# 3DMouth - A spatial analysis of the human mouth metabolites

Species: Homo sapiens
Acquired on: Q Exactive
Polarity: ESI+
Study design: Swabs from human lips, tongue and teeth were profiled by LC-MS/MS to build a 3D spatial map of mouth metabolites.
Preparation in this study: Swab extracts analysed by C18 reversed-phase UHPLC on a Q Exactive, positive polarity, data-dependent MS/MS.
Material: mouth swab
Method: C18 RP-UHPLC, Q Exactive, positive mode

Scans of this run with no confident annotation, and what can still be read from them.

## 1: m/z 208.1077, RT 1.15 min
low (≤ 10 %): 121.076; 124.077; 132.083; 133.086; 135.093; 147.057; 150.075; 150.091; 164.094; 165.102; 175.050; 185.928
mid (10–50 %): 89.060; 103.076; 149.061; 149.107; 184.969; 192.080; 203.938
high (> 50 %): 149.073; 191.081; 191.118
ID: Ion formula probably C10H14N3O2+.
Annotated peaks: m/z 103.076 C5H11O2+ | m/z 121.076 C7H9N2+ loss of C3H5NO2 | m/z 124.077 C7H10NO+ loss of C3H4N2O | m/z 132.083 C9H10N+ loss of CH4N2O2 | m/z 135.093 C8H11N2+ loss of C2H3NO2 | m/z 147.057 C8H7N2O+ loss of C2H7NO | m/z 149.061 C9H9O2+ loss of CH5N3 | m/z 149.073 C8H9N2O+ loss of C2H5NO | m/z 149.107 C9H13N2+ loss of CHNO2 | m/z 150.091 C9H12NO+ loss of CH2N2O | m/z 165.102 C9H13N2O+ loss of HNCO | m/z 191.081 C10H11N2O2+ loss of NH3

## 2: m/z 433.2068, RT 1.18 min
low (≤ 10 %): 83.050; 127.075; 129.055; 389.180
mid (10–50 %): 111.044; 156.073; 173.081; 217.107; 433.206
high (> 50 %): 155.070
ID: [M+H]+ of C20H32O10; best candidate, uncertain: 1,4,7,14,17,20-hexaoxacyclohexacosane-8,13,21,26-tetrone, O=C1CCCCC(=O)OCCOCCOC(=O)CCCCC(=O)OCCOCCO1.
Ranked candidates for C20H32O10 [M+H]+: 1,4,7,14,17,20-hexaoxacyclohexacosane-8,13,21,26-tetrone, O=C1CCCCC(=O)OCCOCCOC(=O)CCCCC(=O)OCCOCCO1, p=0.67 | something else, p=0.33
Annotated peaks: m/z 83.050 C5H7O+ | m/z 111.044 C6H7O2+ | m/z 127.075 C7H11O2+ | m/z 129.055 C6H9O3+ | m/z 217.107 C10H17O5+ | m/z 389.180 C18H29O9+ loss of C2H4O | m/z 433.206 precursor

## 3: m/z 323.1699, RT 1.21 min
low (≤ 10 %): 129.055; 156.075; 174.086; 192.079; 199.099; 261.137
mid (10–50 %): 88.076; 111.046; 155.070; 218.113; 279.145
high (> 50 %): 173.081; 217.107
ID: Ion formula probably C14H27O8+.
Annotated peaks: m/z 111.046 C6H7O2+ | m/z 129.055 C6H9O3+ | m/z 217.107 C10H17O5+ | m/z 261.137 C12H21O6+ loss of C2H6O2 | m/z 279.145 C12H23O7+ loss of C2H4O

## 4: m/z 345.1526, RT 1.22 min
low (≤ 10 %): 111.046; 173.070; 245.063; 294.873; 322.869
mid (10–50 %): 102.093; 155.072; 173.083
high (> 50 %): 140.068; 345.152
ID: Ion formula probably C14H26NaO8+. Another ion of the same compound would help confirm this. Some main peaks are unassigned, so the spectrum may be mixed.

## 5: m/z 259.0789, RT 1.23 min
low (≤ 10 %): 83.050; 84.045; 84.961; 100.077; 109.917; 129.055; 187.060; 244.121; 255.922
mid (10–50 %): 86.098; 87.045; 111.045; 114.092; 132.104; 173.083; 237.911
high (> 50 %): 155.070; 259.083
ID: Small ions: 87.045 C4H7O2+, 86.098 C5H12N+, 84.045 C4H6NO+. Formula: undetermined. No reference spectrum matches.

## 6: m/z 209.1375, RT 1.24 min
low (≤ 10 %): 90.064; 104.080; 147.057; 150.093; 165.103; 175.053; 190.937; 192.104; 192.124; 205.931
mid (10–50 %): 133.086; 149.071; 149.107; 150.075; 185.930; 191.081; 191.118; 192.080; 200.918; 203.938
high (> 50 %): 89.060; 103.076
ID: [M+H]+ of C9H20O5, probably COCCOCCOCCOCCO. Some main peaks are unassigned, so the spectrum may be mixed.

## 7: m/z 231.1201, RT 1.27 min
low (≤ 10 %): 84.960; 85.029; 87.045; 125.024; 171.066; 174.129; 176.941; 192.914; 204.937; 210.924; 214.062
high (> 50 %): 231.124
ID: Ion formula probably C9H20NaO5+. This scan alone may not settle the call.

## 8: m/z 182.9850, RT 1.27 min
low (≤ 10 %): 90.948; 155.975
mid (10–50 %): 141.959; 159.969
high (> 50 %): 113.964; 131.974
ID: Likely inorganic or metal-containing ion.

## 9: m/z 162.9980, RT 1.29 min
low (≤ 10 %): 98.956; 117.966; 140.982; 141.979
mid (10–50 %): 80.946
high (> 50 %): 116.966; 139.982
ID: Likely inorganic or metal-containing ion.

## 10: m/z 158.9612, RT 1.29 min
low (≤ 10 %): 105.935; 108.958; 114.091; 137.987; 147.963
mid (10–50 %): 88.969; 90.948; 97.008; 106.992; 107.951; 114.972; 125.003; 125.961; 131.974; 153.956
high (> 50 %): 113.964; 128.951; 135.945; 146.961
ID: Likely inorganic or metal-containing ion.

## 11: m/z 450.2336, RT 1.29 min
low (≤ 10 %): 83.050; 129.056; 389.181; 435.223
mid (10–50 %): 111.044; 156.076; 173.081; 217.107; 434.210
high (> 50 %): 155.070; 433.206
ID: [M+NH4]+ of C20H32O10, probably 1,4,7,14,17,20-hexaoxacyclohexacosane-8,13,21,26-tetrone, O=C1CCCCC(=O)OCCOCCOC(=O)CCCCC(=O)OCCOCCO1.
Ranked candidates for C20H32O10 [M+NH4]+: 1,4,7,14,17,20-hexaoxacyclohexacosane-8,13,21,26-tetrone, O=C1CCCCC(=O)OCCOCCOC(=O)CCCCC(=O)OCCOCCO1, p=0.74 | something else, p=0.26
Annotated peaks: m/z 83.050 C5H7O+ | m/z 111.044 C6H7O2+ | m/z 129.056 C6H9O3+ | m/z 217.107 C10H17O5+ | m/z 389.181 C18H29O9+ loss of C2H7NO | m/z 433.206 C20H33O10+ loss of NH3

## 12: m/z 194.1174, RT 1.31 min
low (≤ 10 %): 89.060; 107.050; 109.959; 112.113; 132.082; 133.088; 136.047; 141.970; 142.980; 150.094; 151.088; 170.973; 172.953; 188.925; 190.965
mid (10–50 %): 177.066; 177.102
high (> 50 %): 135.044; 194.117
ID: Composition C11H16NO2+; not identified further.

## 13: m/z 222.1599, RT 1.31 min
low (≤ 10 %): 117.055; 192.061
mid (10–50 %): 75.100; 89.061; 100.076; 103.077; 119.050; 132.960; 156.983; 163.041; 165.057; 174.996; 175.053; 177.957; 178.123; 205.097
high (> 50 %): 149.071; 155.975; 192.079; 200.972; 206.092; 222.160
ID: C12H20N3O+; most likely C12H19N3O as [M+H]+. No structure assigned. Some main peaks are unassigned, so the spectrum may be mixed.

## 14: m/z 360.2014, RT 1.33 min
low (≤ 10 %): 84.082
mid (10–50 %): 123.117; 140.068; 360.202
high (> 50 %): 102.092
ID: C17H30NO7+; most likely C17H29NO7 as [M+H]+. No structure assigned.
Ranked candidates for C17H29NO7 [M+H]+: CC1(C)CC(OC(=O)CC(CC(=O)O)C(=O)O)CC(C)(C)N1CCO (in silico), p=0.13 | something else, p=0.87
Annotated peaks: m/z 84.082 C5H10N+ | m/z 102.092 C5H12NO+ | m/z 123.117 C9H15+ | m/z 360.202 precursor

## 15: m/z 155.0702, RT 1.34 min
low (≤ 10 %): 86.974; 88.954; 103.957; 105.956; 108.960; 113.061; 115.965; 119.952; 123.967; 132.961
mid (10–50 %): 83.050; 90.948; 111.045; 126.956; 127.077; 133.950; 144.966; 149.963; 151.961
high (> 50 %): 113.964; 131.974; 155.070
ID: Ion formula probably C8H11O3+. Possibly formed in the source. Some main peaks are unassigned, so the spectrum may be mixed.

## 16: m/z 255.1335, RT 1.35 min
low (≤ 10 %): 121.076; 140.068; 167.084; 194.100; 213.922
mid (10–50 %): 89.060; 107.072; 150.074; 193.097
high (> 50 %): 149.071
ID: [M+H]+ of C12H18N2O4; a weak lead is Cc1ccc(NC(=O)OCCOCCO)cc1N or something close to it.
Ranked candidates for C12H18N2O4 [M+H]+: Cc1ccc(NC(=O)OCCOCCO)cc1N, p=0.39 | Cc1ccc(N)cc1NC(=O)OCCOCCO, p=0.21 | Cc1c(N)cccc1NC(=O)OCCOCCO, p=0.15 | something else, p=0.25
Annotated peaks: m/z 89.060 C4H9O2+ | m/z 107.072 C4H11O3+ | m/z 121.076 C7H9N2+ | m/z 149.071 C8H9N2O+ | m/z 167.084 C8H11N2O2+ loss of C4H8O2 | m/z 193.097 C10H13N2O2+ loss of C2H6O2

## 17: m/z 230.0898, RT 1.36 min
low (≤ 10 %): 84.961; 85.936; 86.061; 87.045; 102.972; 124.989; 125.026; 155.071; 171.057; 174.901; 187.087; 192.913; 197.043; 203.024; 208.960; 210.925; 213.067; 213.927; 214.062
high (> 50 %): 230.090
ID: Composition C10H13N3NaO2+; not identified further. Another ion of the same compound would help confirm this.

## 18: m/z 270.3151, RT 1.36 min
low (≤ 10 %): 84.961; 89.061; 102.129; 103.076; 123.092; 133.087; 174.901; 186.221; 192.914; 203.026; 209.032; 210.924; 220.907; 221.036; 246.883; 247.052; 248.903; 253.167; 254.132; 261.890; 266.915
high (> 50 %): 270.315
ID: Ion formula probably C18H40N+. This scan alone may not settle the call.

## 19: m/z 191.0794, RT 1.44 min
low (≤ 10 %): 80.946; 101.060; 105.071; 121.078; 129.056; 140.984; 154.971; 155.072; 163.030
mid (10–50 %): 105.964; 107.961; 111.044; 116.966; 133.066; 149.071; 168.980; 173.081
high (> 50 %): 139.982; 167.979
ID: Likely inorganic or metal-containing ion. This scan alone may not settle the call.

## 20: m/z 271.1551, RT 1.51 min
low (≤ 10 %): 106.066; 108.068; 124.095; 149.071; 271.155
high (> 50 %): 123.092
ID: Ion formula probably C15H19N4O+.
Ranked candidates for C15H18N4O [M+H]+: 1,3-bis(5-amino-2-methylphenyl)urea, Cc1ccc(N)cc1NC(=O)Nc1cc(N)ccc1C, p=0.23 | 1,3-bis(3-amino-4-methylphenyl)urea, Cc1ccc(NC(=O)Nc2ccc(C)c(N)c2)cc1N, p=0.07 | something else, p=0.70
Annotated peaks: m/z 106.066 C7H8N+ | m/z 123.092 C7H11N2+ | m/z 149.071 C8H9N2O+ | m/z 271.155 precursor

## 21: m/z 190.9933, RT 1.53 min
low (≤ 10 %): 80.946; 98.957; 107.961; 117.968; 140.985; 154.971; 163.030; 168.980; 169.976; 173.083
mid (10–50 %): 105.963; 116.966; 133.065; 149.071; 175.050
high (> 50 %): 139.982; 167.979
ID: Likely inorganic or metal-containing ion.

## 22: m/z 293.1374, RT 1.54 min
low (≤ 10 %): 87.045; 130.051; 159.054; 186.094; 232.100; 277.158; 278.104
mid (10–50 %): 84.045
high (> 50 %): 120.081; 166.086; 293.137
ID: Ion formula probably C15H18N4NaO+. Another ion of the same compound would help confirm this.
Annotated peaks: m/z 84.045 C4H6NO+ | m/z 120.081 C8H10N+ | m/z 186.094 C12H12NO+ | m/z 293.137 precursor
